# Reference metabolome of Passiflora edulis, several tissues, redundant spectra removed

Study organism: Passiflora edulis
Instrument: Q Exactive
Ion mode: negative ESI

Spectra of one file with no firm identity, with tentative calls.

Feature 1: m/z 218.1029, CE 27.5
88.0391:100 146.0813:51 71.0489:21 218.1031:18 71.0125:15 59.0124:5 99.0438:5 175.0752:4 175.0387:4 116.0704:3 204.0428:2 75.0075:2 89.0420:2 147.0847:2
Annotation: Ion formula C9H16NO5-; adduct and structure open.

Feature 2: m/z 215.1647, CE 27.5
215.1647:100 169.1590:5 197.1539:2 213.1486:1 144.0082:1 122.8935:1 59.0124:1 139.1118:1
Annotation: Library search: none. No confident formula. Losses from the precursor: H2O to 197.1539, CH2O2 to 169.1590.

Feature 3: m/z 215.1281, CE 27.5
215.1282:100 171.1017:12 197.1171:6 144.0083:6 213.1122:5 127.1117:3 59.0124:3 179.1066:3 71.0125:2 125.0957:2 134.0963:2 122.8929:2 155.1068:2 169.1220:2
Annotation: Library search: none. No confident formula. Losses from the precursor: H2O to 197.1171, 2 H2O to 179.1066, CH2O2 to 169.1220, C2H4O2 to 155.1068.

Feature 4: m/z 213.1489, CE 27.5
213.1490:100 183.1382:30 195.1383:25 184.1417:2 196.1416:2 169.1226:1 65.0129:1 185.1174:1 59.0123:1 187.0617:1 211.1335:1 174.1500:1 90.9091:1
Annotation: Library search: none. No confident formula. Losses from the precursor: H2O to 195.1383, CH2O to 183.1382.

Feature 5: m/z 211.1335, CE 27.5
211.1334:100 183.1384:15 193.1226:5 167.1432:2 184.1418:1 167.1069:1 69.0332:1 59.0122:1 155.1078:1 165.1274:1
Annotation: Ion formula probably C12H19O3-. This spectrum alone may not be enough to confirm it.

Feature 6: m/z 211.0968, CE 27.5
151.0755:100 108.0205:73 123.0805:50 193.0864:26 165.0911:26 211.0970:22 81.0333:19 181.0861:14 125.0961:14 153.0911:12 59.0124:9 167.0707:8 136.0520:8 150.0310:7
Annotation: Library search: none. No confident formula. Losses from the precursor: H2O to 193.0864, CH2O to 181.0861, CH2O2 to 165.0911, C2H4O2 to 151.0755. Low-mass fragments fit 150.0310 C6H4N3O2-, 108.0205 C4H2N3O-.

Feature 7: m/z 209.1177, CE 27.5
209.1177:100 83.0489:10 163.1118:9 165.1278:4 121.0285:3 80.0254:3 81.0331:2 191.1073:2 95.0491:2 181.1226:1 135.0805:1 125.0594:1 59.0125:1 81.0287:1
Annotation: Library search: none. No confident formula. Losses from the precursor: H2O to 191.1073, CO to 181.1226, CO2 to 165.1278, CH2O2 to 163.1118.

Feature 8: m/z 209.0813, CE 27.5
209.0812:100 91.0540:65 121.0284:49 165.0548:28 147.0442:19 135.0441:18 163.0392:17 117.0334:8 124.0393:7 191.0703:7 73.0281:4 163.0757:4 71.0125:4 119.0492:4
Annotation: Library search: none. No confident formula. Losses from the precursor: H2O to 191.0703, C2H6O to 163.0392.

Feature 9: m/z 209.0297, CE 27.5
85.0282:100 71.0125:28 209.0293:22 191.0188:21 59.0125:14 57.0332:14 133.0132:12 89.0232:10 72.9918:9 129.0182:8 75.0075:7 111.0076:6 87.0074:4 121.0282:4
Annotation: Ion formula probably C6H9O8-. This spectrum alone may not be enough to confirm it.

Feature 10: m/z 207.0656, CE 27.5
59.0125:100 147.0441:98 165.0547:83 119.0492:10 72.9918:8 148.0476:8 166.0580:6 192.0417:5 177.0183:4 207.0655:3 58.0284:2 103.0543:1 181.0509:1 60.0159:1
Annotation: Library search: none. No confident formula. Losses from the precursor: C2H2O to 165.0547, C2H4O2 to 147.0441.

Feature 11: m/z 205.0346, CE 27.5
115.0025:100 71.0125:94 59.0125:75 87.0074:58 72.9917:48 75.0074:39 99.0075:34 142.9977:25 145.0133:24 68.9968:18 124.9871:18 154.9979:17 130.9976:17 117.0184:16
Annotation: Ion formula probably C7H9O7-. This spectrum alone may not be enough to confirm it.

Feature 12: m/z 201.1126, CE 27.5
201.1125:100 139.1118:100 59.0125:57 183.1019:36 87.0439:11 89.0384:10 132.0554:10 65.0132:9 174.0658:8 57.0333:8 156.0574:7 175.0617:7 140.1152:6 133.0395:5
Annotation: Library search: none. No confident formula. Losses from the precursor: H2O to 183.1019.

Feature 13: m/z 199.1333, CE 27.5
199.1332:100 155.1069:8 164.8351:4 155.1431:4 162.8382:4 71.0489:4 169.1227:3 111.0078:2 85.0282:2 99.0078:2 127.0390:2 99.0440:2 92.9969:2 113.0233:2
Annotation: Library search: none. No confident formula. Losses from the precursor: CH2O to 169.1227, CO2 to 155.1431.

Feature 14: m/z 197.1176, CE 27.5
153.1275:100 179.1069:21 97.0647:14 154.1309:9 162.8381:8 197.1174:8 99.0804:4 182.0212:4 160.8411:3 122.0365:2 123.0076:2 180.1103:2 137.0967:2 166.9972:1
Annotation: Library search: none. No confident formula. Losses from the precursor: H2O to 179.1069, CO2 to 153.1275.

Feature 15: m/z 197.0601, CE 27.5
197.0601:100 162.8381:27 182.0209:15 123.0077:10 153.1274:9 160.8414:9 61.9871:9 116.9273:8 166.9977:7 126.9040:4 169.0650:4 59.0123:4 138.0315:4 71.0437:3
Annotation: Ion formula probably C13H9O2-.

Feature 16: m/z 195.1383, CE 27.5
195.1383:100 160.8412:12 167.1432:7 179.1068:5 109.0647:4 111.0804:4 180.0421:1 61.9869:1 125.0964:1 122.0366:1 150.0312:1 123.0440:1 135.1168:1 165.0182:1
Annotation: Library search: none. No confident formula. Losses from the precursor: CO to 167.1432.

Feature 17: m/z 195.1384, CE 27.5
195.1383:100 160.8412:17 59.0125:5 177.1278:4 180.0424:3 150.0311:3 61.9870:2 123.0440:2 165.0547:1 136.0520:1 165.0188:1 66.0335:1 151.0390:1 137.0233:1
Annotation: Ion formula probably C12H19O2-. This spectrum alone may not be enough to confirm it.

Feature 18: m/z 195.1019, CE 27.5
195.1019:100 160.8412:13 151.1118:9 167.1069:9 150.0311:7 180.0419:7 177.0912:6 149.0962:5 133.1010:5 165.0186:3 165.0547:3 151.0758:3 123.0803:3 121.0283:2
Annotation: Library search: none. No confident formula. Losses from the precursor: H2O to 177.0912, CO to 167.1069, CO2 to 151.1118, CH2O2 to 149.0962.

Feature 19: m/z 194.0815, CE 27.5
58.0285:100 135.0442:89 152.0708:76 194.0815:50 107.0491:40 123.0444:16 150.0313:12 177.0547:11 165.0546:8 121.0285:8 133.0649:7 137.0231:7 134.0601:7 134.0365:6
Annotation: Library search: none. No confident formula. Losses from the precursor: NH3 to 177.0547, C2H2O to 152.0708. Low-mass fragments fit 150.0313 C6H4N3O2-.

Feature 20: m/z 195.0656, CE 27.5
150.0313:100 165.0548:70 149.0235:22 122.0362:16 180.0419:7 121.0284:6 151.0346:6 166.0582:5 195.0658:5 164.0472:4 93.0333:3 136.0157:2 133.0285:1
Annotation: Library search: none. No confident formula. Losses from the precursor: CH2O to 165.0548, C2H6O to 149.0235. Low-mass fragments fit 150.0313 C6H4N3O2-, 122.0362 C5H4N3O-.

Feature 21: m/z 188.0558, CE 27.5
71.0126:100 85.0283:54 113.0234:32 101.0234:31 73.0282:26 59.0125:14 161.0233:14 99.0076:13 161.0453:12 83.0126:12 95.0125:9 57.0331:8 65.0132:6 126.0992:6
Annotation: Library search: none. No confident formula. Losses from the precursor: HCN to 161.0453, C2H5NO2 to 113.0234, C5H7NO3 to 59.0125.

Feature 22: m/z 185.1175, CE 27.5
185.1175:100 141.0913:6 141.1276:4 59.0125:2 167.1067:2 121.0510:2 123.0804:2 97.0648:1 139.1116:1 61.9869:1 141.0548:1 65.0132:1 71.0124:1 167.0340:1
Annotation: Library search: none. No confident formula. Losses from the precursor: H2O to 167.1067, CO2 to 141.1276, CH2O2 to 139.1116.

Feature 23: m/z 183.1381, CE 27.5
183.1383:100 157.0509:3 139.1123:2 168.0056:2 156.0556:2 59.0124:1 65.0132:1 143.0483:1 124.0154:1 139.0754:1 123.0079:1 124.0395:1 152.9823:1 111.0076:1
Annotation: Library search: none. No confident formula.

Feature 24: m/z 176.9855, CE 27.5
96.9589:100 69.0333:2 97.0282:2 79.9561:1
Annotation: Reads as inorganic or metal-containing ion.

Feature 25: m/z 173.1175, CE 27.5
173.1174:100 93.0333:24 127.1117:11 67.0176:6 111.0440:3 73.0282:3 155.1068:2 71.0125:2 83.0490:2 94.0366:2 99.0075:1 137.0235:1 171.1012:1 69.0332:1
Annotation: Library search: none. No confident formula. Losses from the precursor: H2O to 155.1068, CH2O2 to 127.1117.

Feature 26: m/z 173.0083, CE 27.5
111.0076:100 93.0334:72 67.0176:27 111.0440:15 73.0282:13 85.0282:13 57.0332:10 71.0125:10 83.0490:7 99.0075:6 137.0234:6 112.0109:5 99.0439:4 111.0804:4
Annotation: Ion formula C6H5O6-; adduct and structure open.

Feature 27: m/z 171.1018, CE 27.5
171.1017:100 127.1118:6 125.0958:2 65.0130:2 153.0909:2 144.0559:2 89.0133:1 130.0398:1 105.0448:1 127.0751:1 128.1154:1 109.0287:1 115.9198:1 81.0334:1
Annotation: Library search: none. No confident formula. Losses from the precursor: H2O to 153.0909, CO2 to 127.1118, CH2O2 to 125.0958.

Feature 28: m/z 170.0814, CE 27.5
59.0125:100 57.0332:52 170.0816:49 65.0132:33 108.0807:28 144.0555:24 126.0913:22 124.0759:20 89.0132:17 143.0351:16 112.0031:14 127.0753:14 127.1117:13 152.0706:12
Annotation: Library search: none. No confident formula. Losses from the precursor: H2O to 152.0706, HNCO to 127.0753, CO2 to 126.0913, CH2O2 to 124.0759.

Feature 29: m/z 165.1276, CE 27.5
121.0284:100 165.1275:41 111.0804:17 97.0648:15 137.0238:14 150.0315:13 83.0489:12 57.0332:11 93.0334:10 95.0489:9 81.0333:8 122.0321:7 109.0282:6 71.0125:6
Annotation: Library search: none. No confident formula. Losses from the precursor: C5H8 to 97.0648.
